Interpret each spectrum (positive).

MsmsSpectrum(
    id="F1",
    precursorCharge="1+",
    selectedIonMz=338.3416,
    peakList=[(55.055,0.18,"C4H7+"),(57.070,0.62,"C4H9+"),(67.054,0.18,"C5H7+"),(69.070,0.73,"C5H9+"),(71.086,0.52,"C5H11+"),(81.070,0.50,"C6H9+"),(83.086,0.95,"C6H11+"),(85.101,0.32,"C6H13+"),(95.086,0.57,"C7H11+"),(97.065,0.24,"C6H9O+"),(97.101,1.00,"C7H13+"),(100.076,0.31,"C5H10NO+"),(109.101,0.41,"C8H13+"),(111.081,0.27,"C7H11O+"),(111.117,0.54,"C8H15+"),(114.092,0.34,"C6H12NO+"),(121.101,0.35,"C9H13+"),(123.117,0.21,"C9H15+"),(125.096,0.19,"C8H13O+"),(125.133,0.19,"C9H17+"),(128.107,0.27,"C7H14NO+"),(135.117,0.50,"C10H15+"),(139.112,0.19,"C9H15O+"),(149.133,0.35,"C11H17+"),(163.148,0.21,"C12H19+"),(303.305,0.44,"C22H39+ (loss of H2O + NH3)"),(321.316,0.27,"C22H41O+ (loss of NH3)"),(338.342,0.62,"C22H44NO+ precursor")]
)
Likely formula C22H43NO ([M+H]+, ion C22H44NO+). Class: Fatty Acyls. Estimated probability 0.95. Eluted at 24.6 min.

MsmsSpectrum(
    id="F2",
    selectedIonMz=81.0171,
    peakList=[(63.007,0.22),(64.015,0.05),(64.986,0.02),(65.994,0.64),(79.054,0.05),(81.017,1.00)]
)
Neutral losses: H2O to 63.007. Eluted at 24.7 min.

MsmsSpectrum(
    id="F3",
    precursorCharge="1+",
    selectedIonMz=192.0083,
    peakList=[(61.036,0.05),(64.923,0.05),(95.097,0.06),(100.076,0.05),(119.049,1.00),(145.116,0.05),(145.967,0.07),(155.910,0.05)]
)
Likely inorganic or metal-containing ion. A better scan would help confirm this. Estimated probability 0.78. Eluted at 24.7 min.

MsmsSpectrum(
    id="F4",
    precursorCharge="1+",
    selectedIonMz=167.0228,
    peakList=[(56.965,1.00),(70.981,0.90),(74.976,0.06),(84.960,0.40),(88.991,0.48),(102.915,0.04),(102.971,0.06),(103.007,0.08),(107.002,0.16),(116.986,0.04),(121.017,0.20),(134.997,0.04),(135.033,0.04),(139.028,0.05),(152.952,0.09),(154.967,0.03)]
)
Likely inorganic or metal-containing ion. Estimated probability 0.80. Eluted at 24.7 min.

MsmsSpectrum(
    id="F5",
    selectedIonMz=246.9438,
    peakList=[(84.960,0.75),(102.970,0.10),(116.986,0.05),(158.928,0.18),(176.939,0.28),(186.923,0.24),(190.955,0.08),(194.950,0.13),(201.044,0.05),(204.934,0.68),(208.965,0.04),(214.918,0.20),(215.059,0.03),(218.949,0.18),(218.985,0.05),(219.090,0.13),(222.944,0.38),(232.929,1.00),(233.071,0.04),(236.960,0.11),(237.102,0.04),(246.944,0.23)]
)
Likely inorganic or metal-containing ion. Estimated probability 0.80. Eluted at 24.7 min.

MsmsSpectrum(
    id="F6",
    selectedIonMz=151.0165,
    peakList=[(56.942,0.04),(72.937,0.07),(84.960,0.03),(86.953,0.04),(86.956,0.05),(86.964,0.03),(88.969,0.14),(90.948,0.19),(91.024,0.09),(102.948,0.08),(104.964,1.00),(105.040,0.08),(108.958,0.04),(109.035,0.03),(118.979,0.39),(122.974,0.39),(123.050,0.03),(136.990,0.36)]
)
Likely inorganic or metal-containing ion. Estimated probability 0.80. Eluted at 24.7 min.

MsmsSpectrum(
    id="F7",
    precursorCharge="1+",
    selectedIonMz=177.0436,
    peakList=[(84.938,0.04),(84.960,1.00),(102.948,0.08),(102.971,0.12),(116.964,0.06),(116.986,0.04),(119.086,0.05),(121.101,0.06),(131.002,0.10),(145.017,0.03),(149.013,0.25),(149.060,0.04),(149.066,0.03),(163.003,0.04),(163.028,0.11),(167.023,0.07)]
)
Reads as calcium adduct ion (CaC5H13O4+). Estimated probability 0.90. Eluted at 24.7 min.

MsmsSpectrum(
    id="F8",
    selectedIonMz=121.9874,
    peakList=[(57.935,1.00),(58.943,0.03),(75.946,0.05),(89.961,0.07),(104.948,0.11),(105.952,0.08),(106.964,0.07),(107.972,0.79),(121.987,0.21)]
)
Likely inorganic or metal-containing ion. Estimated probability 0.80. Eluted at 24.7 min.

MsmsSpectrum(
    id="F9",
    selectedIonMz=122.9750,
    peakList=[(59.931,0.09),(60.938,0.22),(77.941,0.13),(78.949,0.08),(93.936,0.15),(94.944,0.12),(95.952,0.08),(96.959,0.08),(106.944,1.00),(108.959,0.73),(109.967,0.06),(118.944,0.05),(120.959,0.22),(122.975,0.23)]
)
Likely inorganic or metal-containing ion. Estimated probability 0.80. Eluted at 24.7 min.

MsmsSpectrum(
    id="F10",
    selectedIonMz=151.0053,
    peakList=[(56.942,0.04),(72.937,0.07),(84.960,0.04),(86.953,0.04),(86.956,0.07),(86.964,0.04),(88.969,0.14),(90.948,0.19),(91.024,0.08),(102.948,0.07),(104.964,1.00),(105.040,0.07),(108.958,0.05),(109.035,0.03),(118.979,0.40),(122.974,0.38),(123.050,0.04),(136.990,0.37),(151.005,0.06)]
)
Reads as iron adduct ion (FeC3H11O3+). Estimated probability 0.97. Eluted at 24.7 min.

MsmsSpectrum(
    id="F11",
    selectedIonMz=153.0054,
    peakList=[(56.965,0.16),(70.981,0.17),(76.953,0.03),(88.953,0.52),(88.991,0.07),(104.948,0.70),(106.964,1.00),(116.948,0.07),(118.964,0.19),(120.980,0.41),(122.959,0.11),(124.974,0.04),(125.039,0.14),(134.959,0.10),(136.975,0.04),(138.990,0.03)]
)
Likely inorganic or metal-containing ion. Estimated probability 0.80. Eluted at 24.7 min.

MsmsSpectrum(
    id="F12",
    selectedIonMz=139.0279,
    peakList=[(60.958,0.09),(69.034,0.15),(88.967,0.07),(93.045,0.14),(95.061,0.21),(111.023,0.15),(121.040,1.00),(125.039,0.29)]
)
Small ions: 69.034 C4H5O+. Eluted at 24.7 min.

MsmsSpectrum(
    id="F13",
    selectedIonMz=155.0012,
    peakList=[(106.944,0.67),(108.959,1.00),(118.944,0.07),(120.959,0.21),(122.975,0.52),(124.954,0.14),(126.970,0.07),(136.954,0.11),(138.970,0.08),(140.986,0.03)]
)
Neutral losses: CH4O to 122.975, C2H6O to 108.959. Eluted at 24.7 min.

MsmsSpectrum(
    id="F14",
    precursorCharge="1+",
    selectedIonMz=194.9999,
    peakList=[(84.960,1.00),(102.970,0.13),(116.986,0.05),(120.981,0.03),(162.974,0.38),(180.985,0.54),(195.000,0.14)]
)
Likely inorganic or metal-containing ion. Estimated probability 0.80. Eluted at 24.7 min.

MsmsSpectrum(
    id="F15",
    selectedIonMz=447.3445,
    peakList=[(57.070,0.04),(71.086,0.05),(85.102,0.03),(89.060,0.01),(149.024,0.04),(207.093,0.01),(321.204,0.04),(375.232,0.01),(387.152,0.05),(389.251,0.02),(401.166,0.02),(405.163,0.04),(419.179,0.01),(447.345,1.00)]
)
Tentative composition C26H48NaO4+. A better scan would help confirm this. Eluted at 24.7 min.

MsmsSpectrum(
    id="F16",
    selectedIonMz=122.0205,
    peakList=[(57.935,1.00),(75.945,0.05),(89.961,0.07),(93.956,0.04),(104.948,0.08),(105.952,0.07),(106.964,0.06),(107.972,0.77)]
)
Likely inorganic or metal-containing ion. Estimated probability 0.80. Eluted at 24.8 min.

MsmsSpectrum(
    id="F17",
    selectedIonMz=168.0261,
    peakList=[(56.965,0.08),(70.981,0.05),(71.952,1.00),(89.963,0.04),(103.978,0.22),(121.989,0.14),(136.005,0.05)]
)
Likely inorganic or metal-containing ion. Estimated probability 0.80. Eluted at 24.8 min.

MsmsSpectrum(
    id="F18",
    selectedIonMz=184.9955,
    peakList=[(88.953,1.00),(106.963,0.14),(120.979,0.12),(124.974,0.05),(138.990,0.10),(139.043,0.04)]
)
Likely inorganic or metal-containing ion. Estimated probability 0.80. Eluted at 24.8 min.

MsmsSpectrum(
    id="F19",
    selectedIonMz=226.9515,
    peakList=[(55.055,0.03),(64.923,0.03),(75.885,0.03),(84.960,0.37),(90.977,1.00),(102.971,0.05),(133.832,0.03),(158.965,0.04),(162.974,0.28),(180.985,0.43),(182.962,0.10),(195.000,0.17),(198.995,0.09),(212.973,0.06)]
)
Likely inorganic or metal-containing ion. Estimated probability 0.80. Eluted at 24.8 min.

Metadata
MS platform: Q Exactive HF
Study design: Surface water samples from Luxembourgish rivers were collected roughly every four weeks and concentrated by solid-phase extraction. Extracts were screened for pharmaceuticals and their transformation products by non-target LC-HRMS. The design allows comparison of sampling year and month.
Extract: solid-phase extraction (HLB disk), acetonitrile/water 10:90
Method: LC-HRMS Q Exactive HF, positive mode
Material: river surface water
Setting: river, Luxembourg monitoring
Project: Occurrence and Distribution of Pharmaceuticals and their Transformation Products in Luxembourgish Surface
